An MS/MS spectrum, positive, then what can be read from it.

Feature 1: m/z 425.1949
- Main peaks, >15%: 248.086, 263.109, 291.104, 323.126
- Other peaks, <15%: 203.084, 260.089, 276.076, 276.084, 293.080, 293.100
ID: C25H29O6+; most likely C25H28O6 as [M+H]+. No structure assigned. A better scan would help confirm this. It comes off at 6.2 min.

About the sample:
MS platform: TripleTOF 5600
Method: positive mode, TripleTOF 5600
Run type: pooled QC
Dataset: Nitrogen deposition soil samples
